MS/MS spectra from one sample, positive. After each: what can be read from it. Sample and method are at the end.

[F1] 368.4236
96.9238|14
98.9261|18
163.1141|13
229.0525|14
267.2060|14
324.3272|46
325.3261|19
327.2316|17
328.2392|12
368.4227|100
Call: Tentative composition C25H54N+. A better scan would help confirm this. Some main peaks are unassigned, so the spectrum may be mixed. tR 769 s.

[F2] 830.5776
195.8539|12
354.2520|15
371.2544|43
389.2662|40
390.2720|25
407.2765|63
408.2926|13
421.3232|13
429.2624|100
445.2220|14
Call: Tentative composition C48H80NO10+. Another ion of the same compound would help confirm this. tR 327 s.

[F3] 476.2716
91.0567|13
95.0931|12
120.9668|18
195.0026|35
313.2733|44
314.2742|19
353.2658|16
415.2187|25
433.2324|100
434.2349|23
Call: Tentatively the lipid LPE 16:0 (C21H44NO7P, [M+Na]+). Confidence 0.54. tR 406 s.
Peak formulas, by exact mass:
  195.0026 C3H9NaO6P+
  313.2733 C19H37O3+ (C2H7NNaO4P lost)
  353.2658 C19H38NaO4+ (C2H6NO3P lost)
  433.2324 C19H39NaO7P+ (C2H5N lost)

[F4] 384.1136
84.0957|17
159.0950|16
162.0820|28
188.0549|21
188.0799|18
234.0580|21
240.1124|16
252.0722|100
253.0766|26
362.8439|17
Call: Tentatively S-N6-succinyladenosine, O=C(O)CC(Nc1ncnc2c1ncn2C1OC(CO)C(O)C1O)C(=O)O (C14H17N5O8, [M+H]+). tR 166 s.

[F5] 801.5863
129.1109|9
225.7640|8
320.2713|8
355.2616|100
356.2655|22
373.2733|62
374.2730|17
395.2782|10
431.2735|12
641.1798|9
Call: Tentative composition C48H81O9+. Confidence 0.57. tR 337 s.
Peak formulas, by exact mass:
  355.2616 C24H35O2+
  373.2733 C24H37O3+
  395.2782 C23H39O5+
  431.2735 C33H35+

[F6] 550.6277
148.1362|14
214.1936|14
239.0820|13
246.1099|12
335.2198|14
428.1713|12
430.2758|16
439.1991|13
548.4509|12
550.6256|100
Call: Tentative composition C38H80N+. Some main peaks are unassigned, so the spectrum may be mixed. tR 728 s.

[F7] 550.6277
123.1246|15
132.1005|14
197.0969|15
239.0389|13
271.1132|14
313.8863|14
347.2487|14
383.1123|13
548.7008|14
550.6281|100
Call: Tentative composition C38H80N+. A better scan would help confirm this. Some main peaks are unassigned, so the spectrum may be mixed. tR 609 s.

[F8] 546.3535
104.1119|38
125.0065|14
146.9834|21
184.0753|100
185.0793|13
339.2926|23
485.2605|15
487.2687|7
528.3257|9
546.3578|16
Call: Ion C28H53NO7P+, likely [M+H]+ of C28H52NO7P; structure open. Class: Glycerophospholipids. Confidence 0.80. tR 413 s.
Peak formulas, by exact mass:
  146.9834 C4H4O4P+
  184.0753 C12H10NO+
  546.3578 precursor

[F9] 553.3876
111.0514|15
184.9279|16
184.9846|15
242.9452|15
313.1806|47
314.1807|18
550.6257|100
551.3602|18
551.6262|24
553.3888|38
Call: Tentative composition C33H54NaO5+. A better scan would help confirm this. Some main peaks are unassigned, so the spectrum may be mixed. tR 667 s.

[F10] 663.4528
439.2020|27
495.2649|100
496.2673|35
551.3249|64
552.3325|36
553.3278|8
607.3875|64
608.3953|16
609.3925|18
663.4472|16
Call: [M+H]+ of C42H63O4P, probably Tris(2,4-di-tert-butylphenyl)phosphate, CC(C)(C)c1ccc(OP(=O)(Oc2ccc(C(C)(C)C)cc2C(C)(C)C)Oc2ccc(C(C)(C)C)cc2C(C)(C)C)c(C(C)(C)C)c1. Class: Organic phosphoric acids and derivatives. Confidence 0.80. tR 630 s.
Chance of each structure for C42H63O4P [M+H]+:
  0.80 Tris(2,4-di-tert-butylphenyl)phosphate, CC(C)(C)c1ccc(OP(=O)(Oc2ccc(C(C)(C)C)cc2C(C)(C)C)Oc2ccc(C(C)(C)C)cc2C(C)(C)C)c(C(C)(C)C)c1
  0.20 not listed
Peak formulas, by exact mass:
  439.2020 C26H32O4P+
  495.2649 C30H40O4P+ (C12H24 lost)
  607.3875 C38H56O4P+ (C4H8 lost)
  608.3953 C38H57O4P+•
  663.4472 precursor

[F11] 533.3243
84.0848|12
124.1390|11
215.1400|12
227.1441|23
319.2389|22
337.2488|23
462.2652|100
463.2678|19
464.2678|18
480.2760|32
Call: [M+NH4]+ of C26H45NO7S, probably Taurocholic acid, CC(CCC(=O)NCCS(=O)(=O)O)C1CCC2C3C(O)CC4CC(O)CCC4(C)C3CC(O)C12C. Class: Steroids and steroid derivatives. Confidence 0.78. tR 285 s.
Chance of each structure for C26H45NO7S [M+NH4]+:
  0.78 Taurocholic acid, CC(CCC(=O)NCCS(=O)(=O)O)C1CCC2C3C(O)CC4CC(O)CCC4(C)C3CC(O)C12C
  0.06 CC(CCC(=O)NCCS(=O)(=O)O)C1CCC2C3(O)CCC4CC(O)CCC4(C)C3CC(O)C12C
  0.16 not listed
Peak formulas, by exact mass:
  215.1400 C10H19N2O3+
  227.1441 C16H19O+
  319.2389 C19H31N2O2+
  337.2488 C19H33N2O3+ (C7H16O4S lost)
  462.2652 C26H40NO4S+ (H9NO3 lost)
  480.2760 C26H42NO5S+ (2 H2O + NH3 lost)

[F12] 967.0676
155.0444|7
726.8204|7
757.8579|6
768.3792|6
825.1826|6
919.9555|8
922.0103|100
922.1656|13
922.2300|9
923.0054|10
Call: Neutral losses: C2H7N to 922.0103. Low-mass fragments fit 155.0444 C6H7N2O3+. tR 93 s.

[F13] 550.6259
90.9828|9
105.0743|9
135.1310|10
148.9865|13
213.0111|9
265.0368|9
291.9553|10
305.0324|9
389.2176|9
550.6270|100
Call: Tentative composition C38H80N+. A better scan would help confirm this. tR 766 s.

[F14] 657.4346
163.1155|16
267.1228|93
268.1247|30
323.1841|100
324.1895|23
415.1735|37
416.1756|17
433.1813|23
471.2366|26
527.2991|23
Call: Tentatively CC(C)(C)c1cc(CCC(=O)OCC(CO)(CO)COC(=O)CCc2cc(C(C)(C)C)c(O)c(C(C)(C)C)c2)cc(C(C)(C)C)c1O (C39H60O8, [M+H]+). Class: Benzene and substituted derivatives. Confidence 0.63. tR 517 s.
Chance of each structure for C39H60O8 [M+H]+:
  0.63 CC(C)(C)c1cc(CCC(=O)OCC(CO)(CO)COC(=O)CCc2cc(C(C)(C)C)c(O)c(C(C)(C)C)c2)cc(C(C)(C)C)c1O
  0.07 CC(C)(C)c1cc(CCC(=O)OCC(C)(COC(=O)CCc2cc(C(C)(C)C)c(O)c(C(C)(C)C)c2)C(O)O)cc(C(C)(C)C)c1O
  0.30 not listed
Peak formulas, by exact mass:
  267.1228 C14H19O5+
  323.1841 C18H27O5+
  415.1735 C23H27O7+
  471.2366 C27H35O7+ (C12H26O lost)
  527.2991 C31H43O7+ (C8H18O lost)

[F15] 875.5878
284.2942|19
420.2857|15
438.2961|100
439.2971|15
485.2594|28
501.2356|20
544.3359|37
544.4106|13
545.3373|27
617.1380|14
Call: Tentative composition C42H89N2O12P2+. Another ion of the same compound would help confirm this. Confidence 0.57. tR 419 s.
Peak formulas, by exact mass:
  284.2942 C18H38NO+
  420.2857 C21H43NO5P+
  438.2961 C21H45NO6P+
  544.4106 C30H59NO5P+
  545.3373 C25H55O8P2+

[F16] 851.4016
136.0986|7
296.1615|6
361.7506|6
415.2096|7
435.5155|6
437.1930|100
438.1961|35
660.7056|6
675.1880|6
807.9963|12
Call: Tentative composition C48H60NaO12+. A better scan would help confirm this. Confidence 0.64. tR 366 s.
Peak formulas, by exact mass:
  437.1930 C24H30NaO6+

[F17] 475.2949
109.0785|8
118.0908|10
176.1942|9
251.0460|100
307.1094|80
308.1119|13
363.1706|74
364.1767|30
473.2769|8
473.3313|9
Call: Tentatively bis(2,4-ditert-butylphenyl) hydrogen phosphate, CC(C)(C)c1ccc(OP(=O)(O)Oc2ccc(C(C)(C)C)cc2C(C)(C)C)c(C(C)(C)C)c1 (C28H43O4P, [M+H]+). Class: Organic phosphoric acids and derivatives. Confidence 0.66. tR 520 s.
Chance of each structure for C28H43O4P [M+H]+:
  0.66 bis(2,4-ditert-butylphenyl) hydrogen phosphate, CC(C)(C)c1ccc(OP(=O)(O)Oc2ccc(C(C)(C)C)cc2C(C)(C)C)c(C(C)(C)C)c1
  0.34 not listed
Peak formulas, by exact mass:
  251.0460 C12H12O4P+
  307.1094 C16H20O4P+ (C12H24 lost)
  363.1706 C20H28O4P+ (C8H16 lost)

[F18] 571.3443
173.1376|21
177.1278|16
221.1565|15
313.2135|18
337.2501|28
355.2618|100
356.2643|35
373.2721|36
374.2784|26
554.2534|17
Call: Tentative composition C30H51O10+. A better scan would help confirm this. Some main peaks are unassigned, so the spectrum may be mixed. tR 288 s.

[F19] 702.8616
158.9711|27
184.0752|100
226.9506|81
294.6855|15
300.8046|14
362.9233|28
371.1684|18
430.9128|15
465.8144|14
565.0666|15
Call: Reads as salt cluster ion (C10H6O16F6Na9+). A better scan would help confirm this. Confidence 0.89. tR 794 s.

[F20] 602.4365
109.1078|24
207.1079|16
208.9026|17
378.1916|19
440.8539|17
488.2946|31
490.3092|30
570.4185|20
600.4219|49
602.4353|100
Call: Tentative composition C34H61NNaO6+. A better scan would help confirm this. tR 630 s.

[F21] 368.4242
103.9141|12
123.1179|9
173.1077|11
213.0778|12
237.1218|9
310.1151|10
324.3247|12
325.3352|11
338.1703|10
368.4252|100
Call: Tentative composition C25H54N+. A better scan would help confirm this. tR 770 s.

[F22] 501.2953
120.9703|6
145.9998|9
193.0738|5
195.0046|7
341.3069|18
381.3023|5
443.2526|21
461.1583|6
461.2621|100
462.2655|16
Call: Tentative composition C24H47NaO7P+. Another ion of the same compound would help confirm this. Confidence 0.70. tR 447 s.
Peak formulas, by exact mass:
  341.3069 C21H41O3+ (C3H6NaO4P lost)
  381.3023 C23H41O4+ (CH6NaO3P lost)
  443.2526 C21H41NaO6P+ (C3H6O lost)
  461.2621 C21H43NaO7P+ (C3H4 lost)

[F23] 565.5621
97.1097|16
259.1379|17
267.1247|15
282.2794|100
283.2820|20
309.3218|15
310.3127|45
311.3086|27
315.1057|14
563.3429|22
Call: Tentative composition C36H73N2O2+. A better scan would help confirm this. tR 672 s.

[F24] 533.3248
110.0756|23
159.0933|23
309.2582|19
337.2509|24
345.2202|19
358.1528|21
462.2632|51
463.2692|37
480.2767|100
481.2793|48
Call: [M+NH4]+ of C26H45NO7S; a weak lead is Taurocholic acid, CC(CCC(=O)NCCS(=O)(=O)O)C1CCC2C3C(O)CC4CC(O)CCC4(C)C3CC(O)C12C or something close to it. Confidence 0.58. tR 255 s.
Chance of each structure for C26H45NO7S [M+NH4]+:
  0.14 CC(CCC(=O)NCCS(=O)(=O)O)C1CCC2C3(O)CCC4CC(O)CCC4(C)C3CC(O)C12C
  0.07 CC(CCC(=O)NCCS(=O)(=O)O)C1CCC2C3CC(O)C4CC(O)CCC4(C)C3CC(O)C12C
  0.06 Taurocholic acid, CC(CCC(=O)NCCS(=O)(=O)O)C1CCC2C3C(O)CC4CC(O)CCC4(C)C3CC(O)C12C
  0.04 taurohyocholic acid, CC(CCC(=O)NCCS(=O)(=O)O)C1CCC2C3C(O)C(O)C4CC(O)CCC4(C)C3CCC12C
  0.69 not listed
Peak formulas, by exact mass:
  309.2582 C23H33+
  345.2202 C17H33N2O3S+ (C9H16O4 lost)
  480.2767 C26H42NO5S+ (2 H2O + NH3 lost)

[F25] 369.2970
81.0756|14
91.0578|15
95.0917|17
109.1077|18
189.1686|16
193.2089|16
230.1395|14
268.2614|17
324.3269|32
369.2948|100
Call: No confident match or formula. tR 523 s.

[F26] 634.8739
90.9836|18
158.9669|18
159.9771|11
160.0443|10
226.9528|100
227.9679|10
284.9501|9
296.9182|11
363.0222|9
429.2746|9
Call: Reads as inorganic or metal-containing ion. A better scan would help confirm this. Confidence 0.78. tR 792 s.

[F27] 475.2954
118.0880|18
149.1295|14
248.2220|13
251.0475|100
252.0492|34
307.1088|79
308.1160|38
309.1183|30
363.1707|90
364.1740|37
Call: Ion C28H44O4P+, likely [M+H]+ of C28H43O4P; structure open. Class: Organic phosphoric acids and derivatives. Confidence 0.76. tR 521 s.
Chance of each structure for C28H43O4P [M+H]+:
  0.21 bis(4-tert-butylphenyl) 2-ethylhexyl phosphate, CCCCC(CC)COP(=O)(Oc1ccc(C(C)(C)C)cc1)Oc1ccc(C(C)(C)C)cc1
  0.15 CC(C)(C)CC(C)(C)c1ccc(OP(=O)(O)Oc2ccc(C(C)(C)CC(C)(C)C)cc2)cc1
  0.64 not listed
Peak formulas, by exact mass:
  251.0475 C12H12O4P+
  307.1088 C16H20O4P+ (C12H24 lost)
  308.1160 C16H21O4P+•
  363.1707 C20H28O4P+ (C8H16 lost)

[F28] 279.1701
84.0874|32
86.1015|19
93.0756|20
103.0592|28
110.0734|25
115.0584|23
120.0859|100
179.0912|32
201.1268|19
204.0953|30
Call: Tentative composition C15H23N2O3+. Some main peaks are unassigned, so the spectrum may be mixed. tR 207 s.

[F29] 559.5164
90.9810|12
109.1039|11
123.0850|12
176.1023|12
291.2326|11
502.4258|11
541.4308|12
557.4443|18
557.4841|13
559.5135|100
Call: Tentative composition C34H68N2NaO2+. Another ion of the same compound would help confirm this. tR 654 s.

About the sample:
Organism or sample type: Mus musculus
MS platform: maXis
Method: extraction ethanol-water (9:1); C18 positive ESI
Extract: ethanol-water (9:1)
Sex: female
Genotype: specific pathogen free
Health: healthy
Title: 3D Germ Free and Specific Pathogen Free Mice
